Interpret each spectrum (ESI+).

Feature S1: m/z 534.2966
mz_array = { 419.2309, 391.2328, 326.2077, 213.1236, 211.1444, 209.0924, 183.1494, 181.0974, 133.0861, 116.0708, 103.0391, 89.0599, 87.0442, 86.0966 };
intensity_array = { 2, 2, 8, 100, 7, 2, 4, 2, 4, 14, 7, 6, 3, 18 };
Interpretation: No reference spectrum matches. Tentative formulas, best first: C31H40N3O5+ 0.18. Low-mass fragments fit 116.0708 C5H10NO2+, 103.0391 C4H7O3+, 89.0599 C4H9O2+, 86.0966 C5H12N+. Retention time: 2.2 min.

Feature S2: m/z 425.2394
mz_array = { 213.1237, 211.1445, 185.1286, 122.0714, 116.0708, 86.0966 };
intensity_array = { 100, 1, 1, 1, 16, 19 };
annotation = ["C10H17N2O3+", "", "", "", "C5H10NO2+", "C5H12N+"]
Interpretation: Tentative composition C20H33N4O6+. Likely class: Polypeptides. Retention time: 2.3 min.

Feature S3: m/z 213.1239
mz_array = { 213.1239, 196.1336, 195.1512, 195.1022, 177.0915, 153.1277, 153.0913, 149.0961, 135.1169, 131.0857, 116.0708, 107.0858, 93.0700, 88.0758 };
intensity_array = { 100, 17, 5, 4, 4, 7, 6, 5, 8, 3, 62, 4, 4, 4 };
annotation = ["C10H17N2O3+ precursor", "", "", "", "", "", "C9H13O2+", "", "", "", "C5H10NO2+", "C8H11+", "C7H9+", "C4H10NO+"]
Interpretation: Tentative composition C10H17N2O3+. Likely class: Carboxylic acids and derivatives. Retention time: 2.4 min.
Possible structures for C10H16N2O3 [M+H]+ (probability): Butabarbital, CCC(C)C1(CC)C(=O)N=C(O)NC1=O, p=0.25; something else, p=0.75

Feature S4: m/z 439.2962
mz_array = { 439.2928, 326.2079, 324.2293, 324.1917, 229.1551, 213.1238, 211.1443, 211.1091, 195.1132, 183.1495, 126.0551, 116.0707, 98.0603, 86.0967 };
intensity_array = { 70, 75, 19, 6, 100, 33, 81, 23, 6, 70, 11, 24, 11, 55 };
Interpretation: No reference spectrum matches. Formula: undetermined. Low-mass fragments fit 116.0707 C5H10NO2+, 98.0603 C5H8NO+, 86.0967 C5H12N+. Retention time: 2.3 min.

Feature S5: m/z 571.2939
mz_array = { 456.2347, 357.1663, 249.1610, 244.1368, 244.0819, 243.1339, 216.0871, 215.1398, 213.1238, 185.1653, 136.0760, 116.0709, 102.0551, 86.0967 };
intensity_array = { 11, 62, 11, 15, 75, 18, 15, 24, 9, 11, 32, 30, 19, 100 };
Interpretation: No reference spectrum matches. Formula: undetermined. Low-mass fragments fit 136.0760 C8H10NO+, 116.0709 C5H10NO2+, 102.0551 C4H8NO2+, 86.0967 C5H12N+. Retention time: 2.4 min.

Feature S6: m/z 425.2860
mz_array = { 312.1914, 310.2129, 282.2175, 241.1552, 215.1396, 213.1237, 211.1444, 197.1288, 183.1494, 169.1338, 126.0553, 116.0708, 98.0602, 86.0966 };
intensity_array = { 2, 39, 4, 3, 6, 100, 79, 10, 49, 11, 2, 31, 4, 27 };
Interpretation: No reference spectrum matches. Tentative formulas, best first: C19H41N2O8+ 0.30. Low-mass fragments fit 116.0708 C5H10NO2+, 86.0966 C5H12N+. Retention time: 2.2 min.

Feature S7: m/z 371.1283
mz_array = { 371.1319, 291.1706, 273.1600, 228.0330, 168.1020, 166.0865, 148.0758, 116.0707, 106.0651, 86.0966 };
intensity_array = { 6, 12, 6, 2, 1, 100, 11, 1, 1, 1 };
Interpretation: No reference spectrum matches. Tentative formulas, best first: C16H23N2O6S+ 0.30. Mass differences fit SO3 to 291.1706. Retention time: 2.4 min.

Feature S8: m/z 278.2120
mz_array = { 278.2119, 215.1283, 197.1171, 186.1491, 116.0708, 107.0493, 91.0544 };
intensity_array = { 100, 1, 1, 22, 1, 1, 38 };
annotation = ["C17H28NO2+ precursor", "", "", "C10H20NO2+", "", "", "C7H7+"]
Interpretation: Likely formula C17H28NO2 ([M]+, ion C17H28NO2+). Retention time: 2.4 min.
Possible structures (probability): C[N+](C)(CCCCCCCC(=O)O)Cc1ccccc1 as [M]+ (in silico), p=0.14; 10-(benzylamino)decanoic acid, O=C(O)CCCCCCCCCNCc1ccccc1 as [M+H]+, p=0.04; 1-(3,5-dimethylpiperidin-1-yl)-3-phenylmethoxypropan-2-ol, CC1CC(C)CN(CC(O)COCc2ccccc2)C1 as [M+H]+, p=0.04; something else, p=0.78

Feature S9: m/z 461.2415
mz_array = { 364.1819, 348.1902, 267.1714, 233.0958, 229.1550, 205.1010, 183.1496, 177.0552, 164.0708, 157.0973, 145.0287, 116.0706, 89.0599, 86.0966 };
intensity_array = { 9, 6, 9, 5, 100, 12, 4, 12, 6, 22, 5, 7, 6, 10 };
annotation = ["", "", "C14H23N2O3+", "", "C11H21N2O3+", "", "", "C10H9O3+", "C9H10NO2+", "C7H13N2O2+", "C9H5O2+", "C5H10NO2+", "C4H9O2+", "C5H12N+"]
Interpretation: Likely formula C20H36N4O6S ([M+H]+, ion C20H37N4O6S+). Likely class: Carboxylic acids and derivatives. This scan alone may not settle the call. Retention time: 2.3 min.
Possible structures for C20H36N4O6S [M+H]+ (probability): CCC(C)C(NC(=O)C1CCCN1C(=O)C(CCSC)NC(=O)C(N)C(C)O)C(=O)O (in silico), p=0.10; CSCCC(NC(=O)C(N)C(C)O)C(=O)N1CCCC1C(=O)NC(CC(C)C)C(=O)O (in silico), p=0.05; something else, p=0.85

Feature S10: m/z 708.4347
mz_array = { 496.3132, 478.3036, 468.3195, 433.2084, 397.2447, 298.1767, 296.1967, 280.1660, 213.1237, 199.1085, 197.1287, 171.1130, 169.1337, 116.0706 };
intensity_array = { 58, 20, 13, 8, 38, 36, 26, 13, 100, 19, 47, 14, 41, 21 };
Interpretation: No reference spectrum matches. Formula: undetermined. Low-mass fragments fit 116.0706 C5H10NO2+. Retention time: 2.2 min.

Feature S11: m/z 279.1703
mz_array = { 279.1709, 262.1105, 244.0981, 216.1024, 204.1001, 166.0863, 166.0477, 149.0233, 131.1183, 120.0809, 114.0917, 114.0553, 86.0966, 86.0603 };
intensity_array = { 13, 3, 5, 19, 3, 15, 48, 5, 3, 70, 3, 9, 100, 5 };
annotation = ["C15H23N2O3+ precursor", "", "", "C13H14NO2+", "", "C9H12NO2+", "", "C8H5O3+", "", "C8H10N+", "", "C5H8NO2+", "C5H12N+", "C4H8NO+"]
Interpretation: [M+H]+ of C15H22N2O3; probably H-Leu-Phe-OH, CC(C)CC(N)C(=O)NC(Cc1ccccc1)C(=O)O or a near isomer. Likely class: Carboxylic acids and derivatives. Retention time: 2.2 min.
Possible structures for C15H22N2O3 [M+H]+ (probability): H-Leu-Phe-OH, CC(C)CC(N)C(=O)NC(Cc1ccccc1)C(=O)O, p=0.50; H-Ile-Phe, CCC(C)C(N)C(=O)NC(Cc1ccccc1)C(=O)O, p=0.06; something else, p=0.44

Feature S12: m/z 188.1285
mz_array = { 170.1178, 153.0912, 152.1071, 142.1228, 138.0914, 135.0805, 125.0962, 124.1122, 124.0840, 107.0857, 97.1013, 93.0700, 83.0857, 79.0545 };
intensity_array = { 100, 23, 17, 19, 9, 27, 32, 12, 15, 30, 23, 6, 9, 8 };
annotation = ["C9H16NO2+", "C9H13O2+", "C9H14NO+", "C8H16NO+", "C8H12NO+", "C9H11O+", "C8H13O+", "C8H14N+", "", "C8H11+", "C7H13+", "C7H9+", "C6H11+", "C6H7+"]
Interpretation: [M+H]+ of C9H17NO3; best candidate, uncertain: 9-amino-9-oxononanoic acid, NC(=O)CCCCCCCC(=O)O. Likely class: Fatty Acyls. Retention time: 2.3 min.
Possible structures for C9H17NO3 [M+H]+ (probability): 9-amino-9-oxononanoic acid, NC(=O)CCCCCCCC(=O)O, p=0.52; 8-amino-7-oxononanoic acid, CC(N)C(=O)CCCCCC(=O)O, p=0.07; 8-amino-2-methyl-8-oxooctanoic acid, CC(CCCCCC(N)=O)C(=O)O, p=0.05; something else, p=0.36

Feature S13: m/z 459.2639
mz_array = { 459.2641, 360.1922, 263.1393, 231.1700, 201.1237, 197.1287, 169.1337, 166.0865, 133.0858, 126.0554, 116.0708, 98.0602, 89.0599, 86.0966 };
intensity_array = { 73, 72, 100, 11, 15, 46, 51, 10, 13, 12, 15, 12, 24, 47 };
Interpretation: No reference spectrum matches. Formula: undetermined. Low-mass fragments fit 126.0554 C6H8NO2+, 116.0708 C5H10NO2+, 98.0602 C5H8NO+, 89.0599 C4H9O2+, 86.0966 C5H12N+. Retention time: 2.3 min.

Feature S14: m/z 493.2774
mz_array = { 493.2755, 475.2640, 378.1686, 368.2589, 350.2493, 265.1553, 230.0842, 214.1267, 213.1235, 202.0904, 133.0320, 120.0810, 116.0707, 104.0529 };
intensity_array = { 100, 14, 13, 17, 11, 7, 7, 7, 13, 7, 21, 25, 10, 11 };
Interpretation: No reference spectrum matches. Formula: undetermined. Low-mass fragments fit 120.0810 C8H10N+, 116.0707 C5H10NO2+. Retention time: 2.4 min.

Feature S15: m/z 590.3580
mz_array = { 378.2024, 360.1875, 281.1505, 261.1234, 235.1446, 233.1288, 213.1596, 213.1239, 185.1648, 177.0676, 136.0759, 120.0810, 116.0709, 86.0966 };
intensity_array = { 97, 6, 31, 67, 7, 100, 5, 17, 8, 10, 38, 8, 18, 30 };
annotation = ["C19H28N3O5+", "C14H26N5O6+", "C14H21N2O4+", "C14H17N2O3+", "C13H19N2O2+", "C13H17N2O2+", "C11H21N2O2+", "C10H17N2O3+", "C10H21N2O+", "", "C8H10NO+", "C8H10N+", "C5H10NO2+", "C5H12N+"]
Interpretation: Likely formula C30H47N5O7 ([M+H]+, ion C30H48N5O7+). Likely class: Polypeptides. Retention time: 2.3 min.

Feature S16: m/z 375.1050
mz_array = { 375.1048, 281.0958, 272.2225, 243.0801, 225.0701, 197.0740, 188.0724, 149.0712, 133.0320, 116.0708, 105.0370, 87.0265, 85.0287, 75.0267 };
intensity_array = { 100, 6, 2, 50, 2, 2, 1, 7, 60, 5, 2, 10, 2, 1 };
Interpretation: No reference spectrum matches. Tentative formulas, best first: C15H23N2O5S2+ 0.57. Top candidate: [M+H]+ of C15H22N2O5S2. Under C15H23N2O5S2+: main product ions: 281.0958 C13H17N2O3S+, 243.0801 C10H15N2O3S+, 149.0712 C8H9N2O+, 133.0320 C5H9O2S+, 116.0708 C5H10NO2+, 87.0265 C4H7S+. Retention time: 2.3 min.

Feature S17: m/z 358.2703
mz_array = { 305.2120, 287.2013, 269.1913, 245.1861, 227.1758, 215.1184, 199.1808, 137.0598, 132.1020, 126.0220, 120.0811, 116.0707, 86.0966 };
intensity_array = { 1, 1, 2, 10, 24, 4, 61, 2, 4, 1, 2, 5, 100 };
annotation = ["", "", "", "C12H25N2O3+", "C12H23N2O2+", "", "C11H23N2O+", "", "", "", "", "C5H10NO2+", "C5H12N+"]
Interpretation: Likely formula C18H35N3O4 ([M+H]+, ion C18H36N3O4+). Retention time: 2.4 min.
Possible structures for C18H35N3O4 [M+H]+ (probability): Leu-leu-leu, CC(C)CC(N)C(=O)NC(CC(C)C)C(=O)NC(CC(C)C)C(=O)O, p=0.15; Ile-Ile-Ile, CCC(C)C(N)C(=O)NC(C(=O)NC(C(=O)O)C(C)CC)C(C)CC, p=0.04; something else, p=0.81

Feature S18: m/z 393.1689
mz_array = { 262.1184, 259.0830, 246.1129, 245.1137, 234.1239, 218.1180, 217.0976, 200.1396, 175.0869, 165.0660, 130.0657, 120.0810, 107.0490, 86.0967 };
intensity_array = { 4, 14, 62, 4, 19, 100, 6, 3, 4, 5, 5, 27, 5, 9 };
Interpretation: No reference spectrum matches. Formula: undetermined. Low-mass fragments fit 130.0657 C9H8N+, 120.0810 C8H10N+, 86.0967 C5H12N+. Retention time: 2.2 min.

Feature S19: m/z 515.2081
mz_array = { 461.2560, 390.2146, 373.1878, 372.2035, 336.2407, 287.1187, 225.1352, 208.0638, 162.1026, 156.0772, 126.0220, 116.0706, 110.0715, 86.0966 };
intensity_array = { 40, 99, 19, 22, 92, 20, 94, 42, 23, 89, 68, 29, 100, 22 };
annotation = ["", "C19H28N5O4+", "C19H25N4O4+", "C19H26N5O3+", "", "", "C10H17N4O2+", "C7H14NO4S+", "C9H12N3+", "C6H10N3O2+", "C2H8NO3S+", "C5H10NO2+", "C5H8N3+", "C5H12N+"]
Interpretation: Tentative composition C24H31N6O5S+. Retention time: 2.3 min.

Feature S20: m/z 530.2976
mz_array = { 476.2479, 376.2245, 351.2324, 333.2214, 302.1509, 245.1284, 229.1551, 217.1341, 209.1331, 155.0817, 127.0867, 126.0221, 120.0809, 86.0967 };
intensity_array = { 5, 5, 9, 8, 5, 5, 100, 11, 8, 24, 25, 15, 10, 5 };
annotation = ["", "C20H30N3O4+", "C24H31O2+", "C24H29O+", "C16H20N3O3+", "C14H17N2O2+", "C11H21N2O3+", "C13H17N2O+", "C16H17+", "C7H11N2O2+", "C6H11N2O+", "", "C8H10N+", "C5H12N+"]
Interpretation: Tentatively CCC(C)C(NC(=O)C1CCCN1C(=O)C(Cc1ccccc1)NC(=O)C1CCCN1C(=O)CN)C(=O)O or a related isomer (C27H39N5O6, [M+H]+). Likely class: Polypeptides. Retention time: 2.5 min.
Possible structures for C27H39N5O6 [M+H]+ (probability): CCC(C)C(NC(=O)C1CCCN1C(=O)C(Cc1ccccc1)NC(=O)C1CCCN1C(=O)CN)C(=O)O, p=0.20; CC(C)CC(NC(=O)C1CCCN1C(=O)C(Cc1ccccc1)NC(=O)C1CCCN1C(=O)CN)C(=O)O, p=0.13; something else, p=0.67

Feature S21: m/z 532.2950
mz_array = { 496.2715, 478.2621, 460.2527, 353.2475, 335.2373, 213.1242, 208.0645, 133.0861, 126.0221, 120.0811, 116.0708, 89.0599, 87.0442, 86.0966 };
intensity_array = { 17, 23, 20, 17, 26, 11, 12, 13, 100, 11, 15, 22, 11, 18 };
annotation = ["C26H42NO6S+", "C26H40NO5S+", "C26H38NO4S+", "C24H33O2+", "C24H31O+", "", "C7H14NO4S+", "C6H13O3+", "C2H8NO3S+", "C8H10N+", "C5H10NO2+", "C4H9O2+", "C4H7O2+", "C5H12N+"]
Interpretation: Likely formula C26H45NO8S ([M+H]+, ion C26H46NO8S+). Likely class: Steroids and steroid derivatives. Retention time: 2.3 min.
Possible structures for C26H45NO8S [M+H]+ (probability): CC(CCC(=O)NCCS(=O)(=O)O)C1CCC2(O)C3C(O)CC4CC(O)CC(O)C4(C)C3CCC12C, p=0.04; CC(CCC(=O)NCCS(=O)(=O)O)C1CCC2C3C(O)C(O)C4CC(O)CCC4(C)C3CC(O)C12C (in silico), p=0.03; CC(CCC(=O)NCCS(=O)(=O)O)C1C(O)CC2C3C(O)C(O)C4CC(O)CCC4(C)C3CCC21C (in silico), p=0.03; something else, p=0.90

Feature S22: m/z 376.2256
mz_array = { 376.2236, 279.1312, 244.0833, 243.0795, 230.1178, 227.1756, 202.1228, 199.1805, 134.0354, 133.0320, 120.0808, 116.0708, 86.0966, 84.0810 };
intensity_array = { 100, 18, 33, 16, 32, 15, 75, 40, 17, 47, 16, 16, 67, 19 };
annotation = ["C20H30N3O4+ precursor", "", "C13H12N2O3+•", "", "C14H16NO2+", "C12H23N2O2+", "C13H16NO+", "C11H23N2O+", "", "", "C8H10N+", "C5H10NO2+", "C5H12N+", "C5H10N+"]
Interpretation: Tentative composition C20H30N3O4+. Retention time: 2.3 min.

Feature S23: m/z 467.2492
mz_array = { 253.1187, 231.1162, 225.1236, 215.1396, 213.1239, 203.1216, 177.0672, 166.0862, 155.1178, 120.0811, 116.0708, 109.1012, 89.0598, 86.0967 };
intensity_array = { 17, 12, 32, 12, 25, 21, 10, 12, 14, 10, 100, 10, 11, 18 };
annotation = ["C12H17N2O4+", "C18H15+", "C11H17N2O3+", "C10H19N2O3+", "C10H17N2O3+", "", "", "C9H12NO2+", "C8H15N2O+", "C8H10N+", "C5H10NO2+", "C8H13+", "C4H9O2+", "C5H12N+"]
Interpretation: Tentative composition C22H35N4O7+. This scan alone may not settle the call. Retention time: 2.3 min.

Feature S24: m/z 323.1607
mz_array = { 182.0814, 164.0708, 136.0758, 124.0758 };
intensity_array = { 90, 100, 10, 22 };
annotation = ["C9H12NO3+", "C9H10NO2+", "C8H10NO+", "C7H10NO+"]
Interpretation: Tentative composition C16H23N2O5+. Retention time: 2.3 min.

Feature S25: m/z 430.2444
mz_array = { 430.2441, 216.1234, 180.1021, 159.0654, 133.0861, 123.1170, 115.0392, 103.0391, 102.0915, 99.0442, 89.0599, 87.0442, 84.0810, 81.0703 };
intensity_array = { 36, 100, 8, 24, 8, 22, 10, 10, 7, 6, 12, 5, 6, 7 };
annotation = ["C21H36NO8+ precursor", "C10H18NO4+", "C10H14NO2+", "C7H11O4+", "C6H13O3+", "C9H15+", "C5H7O3+", "C4H7O3+", "C5H12NO+", "C5H7O2+", "C4H9O2+", "C4H7O2+", "C5H10N+ tetrahydropyridinium (piperidine type)", "C6H9+"]
Interpretation: Likely COC(=O)CCC(=O)OCCN1C(C)(C)CC(OC(=O)CCC(=O)OC)CC1(C)C (C21H35NO8, [M+H]+). Retention time: 2.4 min.
Possible structures for C21H35NO8 [M+H]+ (probability): COC(=O)CCC(=O)OCCN1C(C)(C)CC(OC(=O)CCC(=O)OC)CC1(C)C, p=0.76; something else, p=0.24

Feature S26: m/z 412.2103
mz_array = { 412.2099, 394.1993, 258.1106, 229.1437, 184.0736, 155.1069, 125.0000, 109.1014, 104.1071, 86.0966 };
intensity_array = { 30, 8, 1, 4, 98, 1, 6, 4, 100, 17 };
annotation = ["C17H35NO8P+ precursor", "C17H33NO7P+", "", "", "C5H15NO4P+", "", "C2H6O4P+", "", "C5H14NO+", "C5H12N+"]
Interpretation: Tentatively the lipid LPC 9:1;O (C17H34NO8P, [M+H]+). Retention time: 2.2 min.

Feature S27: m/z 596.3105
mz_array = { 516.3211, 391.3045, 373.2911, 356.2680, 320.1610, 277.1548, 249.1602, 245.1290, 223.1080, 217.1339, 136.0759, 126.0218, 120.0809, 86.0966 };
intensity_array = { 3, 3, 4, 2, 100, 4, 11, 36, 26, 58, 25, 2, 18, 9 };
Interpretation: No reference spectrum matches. Formula: undetermined. Low-mass fragments fit 136.0759 C8H10NO+, 120.0809 C8H10N+, 86.0966 C5H12N+. Retention time: 2.5 min.

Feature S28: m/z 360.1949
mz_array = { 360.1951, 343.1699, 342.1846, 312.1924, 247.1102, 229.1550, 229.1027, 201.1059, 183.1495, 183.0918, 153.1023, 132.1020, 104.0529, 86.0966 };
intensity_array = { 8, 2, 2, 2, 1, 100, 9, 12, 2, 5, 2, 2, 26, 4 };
annotation = ["C16H30N3O4S+ precursor", "", "", "", "", "C11H21N2O3+", "", "C9H17N2OS+", "", "C12H11N2+", "", "", "C4H10NS+", ""]
Interpretation: Tentatively Met-Pro-Ile, CCC(C)C(NC(=O)C1CCCN1C(=O)C(N)CCSC)C(=O)O or a related isomer (C16H29N3O4S, [M+H]+). Retention time: 2.3 min.
Possible structures for C16H29N3O4S [M+H]+ (probability): Met-Pro-Ile, CCC(C)C(NC(=O)C1CCCN1C(=O)C(N)CCSC)C(=O)O, p=0.22; Met-Pro-Leu, CSCCC(N)C(=O)N1CCCC1C(=O)NC(CC(C)C)C(=O)O, p=0.17; something else, p=0.61

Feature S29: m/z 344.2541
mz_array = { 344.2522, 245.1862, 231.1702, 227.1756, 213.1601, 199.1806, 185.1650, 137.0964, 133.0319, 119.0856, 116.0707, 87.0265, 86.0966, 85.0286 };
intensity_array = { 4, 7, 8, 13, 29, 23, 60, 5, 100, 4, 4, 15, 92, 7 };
annotation = ["C17H34N3O4+ precursor", "C12H25N2O3+", "C11H23N2O3+", "C12H23N2O2+", "C11H21N2O2+", "C11H23N2O+", "C10H21N2O+", "C9H13O+", "", "C9H11+", "C5H10NO2+", "", "C5H12N+", "C4H5O2+"]
Interpretation: Likely formula C17H33N3O4 ([M+H]+, ion C17H34N3O4+). Likely class: Polypeptides. Retention time: 2.3 min.

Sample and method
Sample origin: Mus musculus
Instrument: Q Exactive
Study design: Fecal metabolomics of mice in four groups combining bile salt hydrolase status (BSH+ or BSH-) with air or intermittent hypoxia exposure. The study asks how hypoxia and bile salt hydrolase activity change the fecal bile acid and metabolite profile.
Material: feces
Study: IHCair BSH mouse fecal QE
MassIVE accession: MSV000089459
